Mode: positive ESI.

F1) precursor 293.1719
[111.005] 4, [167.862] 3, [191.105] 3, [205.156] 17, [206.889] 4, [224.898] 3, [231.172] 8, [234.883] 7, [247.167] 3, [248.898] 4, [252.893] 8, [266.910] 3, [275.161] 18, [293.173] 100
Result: Ion formula probably C15H26NaO4+. (p = 0.73). Eluted at 1301 s.
Peak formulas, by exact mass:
  293.173 C15H26NaO4+ precursor
  275.161 C15H24NaO3+
  247.167 C14H24NaO2+
  231.172 C14H24NaO+
  205.156 C12H22NaO+
  191.105 C10H16NaO2+
  111.005 C3H4NaO3+

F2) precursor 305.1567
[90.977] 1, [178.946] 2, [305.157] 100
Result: Ion formula probably C12H26NaO7+. This ion alone may not settle the call. Eluted at 1310 s.

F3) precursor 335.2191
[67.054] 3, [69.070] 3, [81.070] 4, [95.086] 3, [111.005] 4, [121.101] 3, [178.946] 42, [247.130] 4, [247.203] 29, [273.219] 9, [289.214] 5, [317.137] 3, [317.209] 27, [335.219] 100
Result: Likely formula C18H32O4 ([M+Na]+, ion C18H32NaO4+). (p = 0.84). Eluted at 1337 s.
Peak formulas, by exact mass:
  335.219 C18H32NaO4+ precursor
  317.209 C18H30NaO3+
  289.214 C17H30NaO2+
  273.219 C17H30NaO+
  247.203 C15H28NaO+
  247.130 C13H20NaO3+
  121.101 C9H13+
  111.005 C3H4NaO3+
  95.086 C7H11+
  81.070 C6H9+
  69.070 C5H9+
  67.054 C5H7+

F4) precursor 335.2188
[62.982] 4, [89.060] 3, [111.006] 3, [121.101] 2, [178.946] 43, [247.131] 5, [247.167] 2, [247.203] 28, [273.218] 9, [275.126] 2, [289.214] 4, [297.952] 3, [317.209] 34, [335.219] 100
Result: Likely formula C18H32O4 ([M+Na]+, ion C18H32NaO4+). (p = 0.86). Eluted at 1362 s.
Peak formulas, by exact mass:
  335.219 C18H32NaO4+ precursor
  317.209 C18H30NaO3+
  289.214 C17H30NaO2+
  273.218 C17H30NaO+
  247.203 C15H28NaO+
  247.167 C14H24NaO2+
  247.131 C13H20NaO3+
  121.101 C9H13+
  111.006 C3H4NaO3+

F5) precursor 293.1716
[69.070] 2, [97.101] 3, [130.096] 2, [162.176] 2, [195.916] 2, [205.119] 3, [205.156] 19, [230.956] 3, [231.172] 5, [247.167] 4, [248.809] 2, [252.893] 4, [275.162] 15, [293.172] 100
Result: Likely formula C15H26O4 ([M+Na]+, ion C15H26NaO4+). (p = 0.80). Eluted at 1362 s.
Peak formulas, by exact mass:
  293.172 C15H26NaO4+ precursor
  275.162 C15H24NaO3+
  247.167 C14H24NaO2+
  231.172 C14H24NaO+
  205.156 C12H22NaO+
  205.119 C11H18NaO2+
  97.101 C7H13+
  69.070 C5H9+

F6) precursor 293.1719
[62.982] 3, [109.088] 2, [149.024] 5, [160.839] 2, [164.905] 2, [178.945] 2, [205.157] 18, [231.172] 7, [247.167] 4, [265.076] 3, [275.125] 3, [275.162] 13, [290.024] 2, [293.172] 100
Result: Likely formula C15H26O4 ([M+Na]+, ion C15H26NaO4+). (p = 0.80). Eluted at 1400 s.
Peak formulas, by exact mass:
  293.172 C15H26NaO4+ precursor
  275.162 C15H24NaO3+
  247.167 C14H24NaO2+
  231.172 C14H24NaO+
  205.157 C12H22NaO+

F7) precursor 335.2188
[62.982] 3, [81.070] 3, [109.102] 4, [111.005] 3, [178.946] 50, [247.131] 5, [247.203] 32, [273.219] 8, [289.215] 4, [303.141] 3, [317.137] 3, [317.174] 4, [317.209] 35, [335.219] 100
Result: Likely formula C18H32O4 ([M+Na]+, ion C18H32NaO4+). (p = 0.84). Eluted at 1435 s.
Peak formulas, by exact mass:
  335.219 C18H32NaO4+ precursor
  317.209 C18H30NaO3+
  289.215 C17H30NaO2+
  273.219 C17H30NaO+
  247.203 C15H28NaO+
  247.131 C13H20NaO3+
  111.005 C3H4NaO3+
  109.102 C8H13+
  81.070 C6H9+

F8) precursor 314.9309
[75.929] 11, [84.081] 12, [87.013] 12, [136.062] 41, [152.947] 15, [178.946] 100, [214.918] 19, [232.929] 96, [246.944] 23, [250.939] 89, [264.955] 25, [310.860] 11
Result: Reads as inorganic or metal-containing ion. (p = 0.65). Eluted at 1481 s.

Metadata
Mass spectrometer: Q Exactive HF
Study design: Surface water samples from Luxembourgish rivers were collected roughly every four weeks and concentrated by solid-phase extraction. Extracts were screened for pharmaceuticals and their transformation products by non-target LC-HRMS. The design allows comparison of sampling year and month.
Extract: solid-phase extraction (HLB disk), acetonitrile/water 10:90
Setting: river, Luxembourg monitoring
Material: river surface water
Method: LC-HRMS Q Exactive HF, positive mode
Study: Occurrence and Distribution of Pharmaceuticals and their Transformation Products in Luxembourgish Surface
